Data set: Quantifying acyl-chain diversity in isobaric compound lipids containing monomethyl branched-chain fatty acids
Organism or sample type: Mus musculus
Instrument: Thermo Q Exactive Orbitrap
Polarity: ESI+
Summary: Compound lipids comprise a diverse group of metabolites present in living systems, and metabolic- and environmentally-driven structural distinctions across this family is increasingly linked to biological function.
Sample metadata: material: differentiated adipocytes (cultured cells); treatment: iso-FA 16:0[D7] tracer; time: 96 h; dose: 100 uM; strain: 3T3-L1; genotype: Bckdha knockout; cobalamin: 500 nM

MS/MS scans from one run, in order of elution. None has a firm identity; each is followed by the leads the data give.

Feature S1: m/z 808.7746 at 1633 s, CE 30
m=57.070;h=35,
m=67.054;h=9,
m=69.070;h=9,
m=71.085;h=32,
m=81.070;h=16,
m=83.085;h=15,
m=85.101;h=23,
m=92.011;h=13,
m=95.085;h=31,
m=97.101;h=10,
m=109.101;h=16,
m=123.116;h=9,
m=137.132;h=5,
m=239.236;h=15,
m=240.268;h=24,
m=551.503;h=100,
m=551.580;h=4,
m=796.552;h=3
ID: Ion formula probably C51H102NO5+.
Assigned peaks: 57.070 = C4H9+ | 67.054 = C5H7+ | 69.070 = C5H9+ | 71.085 = C5H11+ | 81.070 = C6H9+ | 83.085 = C6H11+ | 85.101 = C6H13+ | 95.085 = C7H11+ | 97.101 = C7H13+ | 109.101 = C8H13+ | 123.116 = C9H15+ | 137.132 = C10H17+ | 239.236 = C16H31O+ | 240.268 = C16H34N+ | 551.503 = C35H67O4+

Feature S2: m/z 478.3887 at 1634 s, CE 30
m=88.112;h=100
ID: Ion formula probably C29H52NO4+.
Assigned peaks: 88.112 = C5H14N+

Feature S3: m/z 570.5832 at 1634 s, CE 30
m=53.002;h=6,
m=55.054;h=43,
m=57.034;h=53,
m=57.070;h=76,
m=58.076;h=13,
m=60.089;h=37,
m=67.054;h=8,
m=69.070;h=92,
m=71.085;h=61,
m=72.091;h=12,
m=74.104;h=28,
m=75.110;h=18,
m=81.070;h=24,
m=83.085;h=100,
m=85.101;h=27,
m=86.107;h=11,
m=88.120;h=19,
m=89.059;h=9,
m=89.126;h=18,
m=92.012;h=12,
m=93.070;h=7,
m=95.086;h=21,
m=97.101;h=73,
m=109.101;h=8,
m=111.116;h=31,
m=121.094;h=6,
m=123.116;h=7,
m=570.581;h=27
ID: Fragments with one fitting formula: 123.116 C9H15+, 111.116 C8H15+, 109.101 C8H13+, 97.101 C7H13+, 95.086 C7H11+, 93.070 C7H9+, 89.059 C4H9O2+, 85.101 C6H13+, 83.085 C6H11+, 81.070 C6H9+, 71.085 C5H11+, 69.070 C5H9+, 67.054 C5H7+, 57.070 C4H9+, 57.034 C3H5O+, 55.054 C4H7+. Formula candidates: C36H76NO3+ 0.37. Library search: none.

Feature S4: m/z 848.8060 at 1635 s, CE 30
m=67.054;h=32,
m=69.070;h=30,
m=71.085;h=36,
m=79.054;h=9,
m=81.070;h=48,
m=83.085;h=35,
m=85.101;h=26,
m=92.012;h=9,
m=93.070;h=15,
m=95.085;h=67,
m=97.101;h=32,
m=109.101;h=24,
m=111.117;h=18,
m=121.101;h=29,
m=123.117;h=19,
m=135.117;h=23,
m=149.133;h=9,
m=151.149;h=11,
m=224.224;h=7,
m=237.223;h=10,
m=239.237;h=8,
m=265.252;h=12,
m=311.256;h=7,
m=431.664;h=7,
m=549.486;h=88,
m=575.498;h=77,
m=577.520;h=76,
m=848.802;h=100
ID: Ion formula probably C54H106NO5+. Another ion of the same compound would help confirm this.
Assigned peaks: 67.054 = C5H7+ | 69.070 = C5H9+ | 71.085 = C5H11+ | 79.054 = C6H7+ | 81.070 = C6H9+ | 83.085 = C6H11+ | 85.101 = C6H13+ | 93.070 = C7H9+ | 95.085 = C7H11+ | 97.101 = C7H13+ | 109.101 = C8H13+ | 111.117 = C8H15+ | 121.101 = C9H13+ | 123.117 = C9H15+ | 135.117 = C10H15+ | 149.133 = C11H17+ | 151.149 = C11H19+ | 239.237 = C16H31O+ | 265.252 = C18H33O+ | 311.256 = C19H35O3+ | 549.486 = C35H65O4+ | 577.520 = C37H69O4+ | 848.802 = C54H106NO5+ (precursor)

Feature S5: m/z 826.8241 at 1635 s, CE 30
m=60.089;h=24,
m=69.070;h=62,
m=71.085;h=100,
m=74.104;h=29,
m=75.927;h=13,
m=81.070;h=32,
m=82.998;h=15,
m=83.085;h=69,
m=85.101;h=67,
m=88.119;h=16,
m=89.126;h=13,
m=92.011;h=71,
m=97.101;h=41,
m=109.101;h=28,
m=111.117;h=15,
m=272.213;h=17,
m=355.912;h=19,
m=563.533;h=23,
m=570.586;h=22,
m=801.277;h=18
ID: Fragments with one fitting formula: 111.117 C8H15+, 109.101 C8H13+, 97.101 C7H13+, 85.101 C6H13+, 83.085 C6H11+, 81.070 C6H9+, 71.085 C5H11+, 69.070 C5H9+. Formula: undetermined. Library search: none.

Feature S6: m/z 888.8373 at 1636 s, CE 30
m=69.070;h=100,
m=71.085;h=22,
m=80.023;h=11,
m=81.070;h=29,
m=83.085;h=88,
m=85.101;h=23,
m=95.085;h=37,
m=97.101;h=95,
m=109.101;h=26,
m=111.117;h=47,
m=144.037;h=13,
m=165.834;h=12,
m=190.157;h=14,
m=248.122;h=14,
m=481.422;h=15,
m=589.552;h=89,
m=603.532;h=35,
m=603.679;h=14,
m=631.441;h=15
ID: Ion formula probably C57H110NO5+.
Assigned peaks: 69.070 = C5H9+ | 71.085 = C5H11+ | 81.070 = C6H9+ | 83.085 = C6H11+ | 85.101 = C6H13+ | 95.085 = C7H11+ | 97.101 = C7H13+ | 109.101 = C8H13+ | 111.117 = C8H15+ | 589.552 = C39H73O3+ | 603.532 = C39H71O4+ | 603.679 = C43H87+

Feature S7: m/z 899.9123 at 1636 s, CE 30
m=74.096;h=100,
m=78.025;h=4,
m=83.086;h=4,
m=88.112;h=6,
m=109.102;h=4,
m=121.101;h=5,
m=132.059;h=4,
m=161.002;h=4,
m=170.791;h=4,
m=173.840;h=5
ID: Fragments with one fitting formula: 121.101 C9H13+, 88.112 C5H14N+, 74.096 C4H12N+. Formula: undetermined. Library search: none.

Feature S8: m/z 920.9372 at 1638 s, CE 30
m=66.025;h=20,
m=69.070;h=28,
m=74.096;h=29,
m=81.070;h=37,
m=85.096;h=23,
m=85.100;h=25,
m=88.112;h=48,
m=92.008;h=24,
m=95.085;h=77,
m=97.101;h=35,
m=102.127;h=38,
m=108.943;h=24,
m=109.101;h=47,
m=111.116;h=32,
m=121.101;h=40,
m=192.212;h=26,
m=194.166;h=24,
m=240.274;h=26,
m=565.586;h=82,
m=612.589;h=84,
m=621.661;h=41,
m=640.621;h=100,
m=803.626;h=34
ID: Fragments with one fitting formula: 121.101 C9H13+, 111.116 C8H15+, 109.101 C8H13+, 102.127 C6H16N+, 97.101 C7H13+, 95.085 C7H11+, 88.112 C5H14N+, 81.070 C6H9+, 74.096 C4H12N+, 69.070 C5H9+. Formula: undetermined. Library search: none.

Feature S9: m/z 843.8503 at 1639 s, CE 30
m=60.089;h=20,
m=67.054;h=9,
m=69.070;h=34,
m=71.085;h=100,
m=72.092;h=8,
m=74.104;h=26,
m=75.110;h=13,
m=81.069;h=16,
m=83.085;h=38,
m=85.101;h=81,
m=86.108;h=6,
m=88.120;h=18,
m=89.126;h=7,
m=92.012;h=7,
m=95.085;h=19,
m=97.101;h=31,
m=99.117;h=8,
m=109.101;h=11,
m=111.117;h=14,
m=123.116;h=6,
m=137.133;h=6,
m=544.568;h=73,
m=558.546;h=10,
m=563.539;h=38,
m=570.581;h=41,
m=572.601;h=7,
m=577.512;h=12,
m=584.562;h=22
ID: Fragments with one fitting formula: 137.133 C10H17+, 123.116 C9H15+, 111.117 C8H15+, 109.101 C8H13+, 99.117 C7H15+, 97.101 C7H13+, 95.085 C7H11+, 85.101 C6H13+, 83.085 C6H11+, 81.069 C6H9+, 71.085 C5H11+, 69.070 C5H9+, 67.054 C5H7+. Formula: undetermined. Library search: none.

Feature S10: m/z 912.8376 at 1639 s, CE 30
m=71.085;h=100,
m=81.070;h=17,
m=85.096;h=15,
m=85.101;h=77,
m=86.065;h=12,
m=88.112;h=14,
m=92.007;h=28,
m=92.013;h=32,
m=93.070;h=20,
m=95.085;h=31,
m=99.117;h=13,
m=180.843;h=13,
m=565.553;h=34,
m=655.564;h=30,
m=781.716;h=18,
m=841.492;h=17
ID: Ion formula probably C59H110NO5+. Another ion of the same compound would help confirm this.
Assigned peaks: 71.085 = C5H11+ | 81.070 = C6H9+ | 85.101 = C6H13+ | 88.112 = C5H14N+ | 93.070 = C7H9+ | 95.085 = C7H11+ | 99.117 = C7H15+ | 565.553 = C37H73O3+ | 655.564 = C43H75O4+

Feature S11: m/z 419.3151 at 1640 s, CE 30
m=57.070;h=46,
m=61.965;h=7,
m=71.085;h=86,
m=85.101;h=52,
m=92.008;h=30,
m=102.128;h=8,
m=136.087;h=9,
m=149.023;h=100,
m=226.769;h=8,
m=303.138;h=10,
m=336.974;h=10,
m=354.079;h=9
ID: Likely formula C26H42O4 ([M+H]+, ion C26H43O4+). Likely class: Benzene and substituted derivatives.
Assigned peaks: 57.070 = C4H9+ | 71.085 = C5H11+ | 85.101 = C6H13+ | 149.023 = C8H5O3+
Ranked candidates for C26H42O4 [M+H]+: Diisononyl phthalate, CC(C)CCCCCCOC(=O)c1ccccc1C(=O)OCCCCCCC(C)C: 30% | Bis(3,5,5-trimethylhexyl) phthalate, CC(CCOC(=O)c1ccccc1C(=O)OCCC(C)CC(C)(C)C)CC(C)(C)C: 5% | bis(2,4-dimethylheptyl) benzene-1,2-dicarboxylate, CCCC(C)CC(C)COC(=O)c1ccccc1C(=O)OCC(C)CC(C)CCC: 3% | none of these: 62%

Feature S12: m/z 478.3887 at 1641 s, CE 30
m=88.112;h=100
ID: Ion formula probably C29H52NO4+.
Assigned peaks: 88.112 = C5H14N+

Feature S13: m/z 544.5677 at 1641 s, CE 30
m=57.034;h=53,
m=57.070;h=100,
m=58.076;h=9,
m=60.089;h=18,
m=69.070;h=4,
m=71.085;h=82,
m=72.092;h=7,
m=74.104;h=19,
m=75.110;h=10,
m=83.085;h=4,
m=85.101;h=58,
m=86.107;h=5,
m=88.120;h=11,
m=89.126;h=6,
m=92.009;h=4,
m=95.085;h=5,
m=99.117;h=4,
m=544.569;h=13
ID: Fragments with one fitting formula: 95.085 C7H11+, 85.101 C6H13+, 71.085 C5H11+, 57.070 C4H9+, 57.034 C3H5O+. Formula: undetermined. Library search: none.

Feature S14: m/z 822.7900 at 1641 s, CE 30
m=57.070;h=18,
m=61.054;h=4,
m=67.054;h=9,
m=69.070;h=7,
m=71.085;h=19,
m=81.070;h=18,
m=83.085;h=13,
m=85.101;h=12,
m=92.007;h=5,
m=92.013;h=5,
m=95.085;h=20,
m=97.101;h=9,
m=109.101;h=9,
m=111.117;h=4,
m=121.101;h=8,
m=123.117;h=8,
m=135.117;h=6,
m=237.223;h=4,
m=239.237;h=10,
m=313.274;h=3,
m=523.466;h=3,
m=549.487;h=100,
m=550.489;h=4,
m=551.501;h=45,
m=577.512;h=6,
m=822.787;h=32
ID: Ion formula probably C52H104NO5+.
Assigned peaks: 57.070 = C4H9+ | 67.054 = C5H7+ | 69.070 = C5H9+ | 71.085 = C5H11+ | 81.070 = C6H9+ | 83.085 = C6H11+ | 85.101 = C6H13+ | 95.085 = C7H11+ | 97.101 = C7H13+ | 109.101 = C8H13+ | 121.101 = C9H13+ | 123.117 = C9H15+ | 135.117 = C10H15+ | 239.237 = C16H31O+ | 551.501 = C35H67O4+ | 822.787 = C52H104NO5+ (precursor)

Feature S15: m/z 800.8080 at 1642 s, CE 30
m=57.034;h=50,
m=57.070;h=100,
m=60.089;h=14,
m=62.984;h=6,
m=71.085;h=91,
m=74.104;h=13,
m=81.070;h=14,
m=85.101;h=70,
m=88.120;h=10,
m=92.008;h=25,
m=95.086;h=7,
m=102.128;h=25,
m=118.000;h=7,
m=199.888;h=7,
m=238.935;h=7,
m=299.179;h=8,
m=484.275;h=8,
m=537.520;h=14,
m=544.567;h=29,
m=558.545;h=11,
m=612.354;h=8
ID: Fragments with one fitting formula: 102.128 C6H16N+, 95.086 C7H11+, 85.101 C6H13+, 81.070 C6H9+, 71.085 C5H11+, 57.070 C4H9+, 57.034 C3H5O+. Formula: undetermined. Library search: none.

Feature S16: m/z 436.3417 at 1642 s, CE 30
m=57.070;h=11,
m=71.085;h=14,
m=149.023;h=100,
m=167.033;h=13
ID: Likely formula C26H42O4 ([M+NH4]+, ion C26H46NO4+). Likely class: Benzene and substituted derivatives.
Assigned peaks: 57.070 = C4H9+ | 71.085 = C5H11+ | 149.023 = C8H5O3+ | 167.033 = C8H7O4+
Ranked candidates for C26H42O4 [M+NH4]+: Dinonyl phthalate, CCCCCCCCCOC(=O)c1ccccc1C(=O)OCCCCCCCCC: 11% | Octyl decyl phthalate, CCCCCCCCCCOC(=O)c1ccccc1C(=O)OCCCCCCCC: 5% | 1-O-heptyl 2-O-undecyl benzene-1,2-dicarboxylate, CCCCCCCCCCCOC(=O)c1ccccc1C(=O)OCCCCCCC: 4% | bis(2-ethylheptyl) benzene-1,2-dicarboxylate, CCCCCC(CC)COC(=O)c1ccccc1C(=O)OCC(CC)CCCCC: 3% | none of these: 77%

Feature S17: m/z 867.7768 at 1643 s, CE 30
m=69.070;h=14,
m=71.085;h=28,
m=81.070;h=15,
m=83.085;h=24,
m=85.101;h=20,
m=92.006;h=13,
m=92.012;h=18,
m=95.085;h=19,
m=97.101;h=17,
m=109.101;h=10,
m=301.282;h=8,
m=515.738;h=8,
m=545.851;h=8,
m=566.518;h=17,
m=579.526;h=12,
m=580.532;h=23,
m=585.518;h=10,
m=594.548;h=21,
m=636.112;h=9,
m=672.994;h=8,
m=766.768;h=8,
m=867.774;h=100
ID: Ion formula probably C55H104NaO5+. Another ion of the same compound would help confirm this.

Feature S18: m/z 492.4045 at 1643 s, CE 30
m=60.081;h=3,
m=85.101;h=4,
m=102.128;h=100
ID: Ion formula probably C30H54NO4+.

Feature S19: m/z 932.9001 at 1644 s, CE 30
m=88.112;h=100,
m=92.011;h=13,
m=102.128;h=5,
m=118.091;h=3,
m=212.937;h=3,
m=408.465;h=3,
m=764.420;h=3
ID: Fragments with one fitting formula: 102.128 C6H16N+, 88.112 C5H14N+. Formula: undetermined. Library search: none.
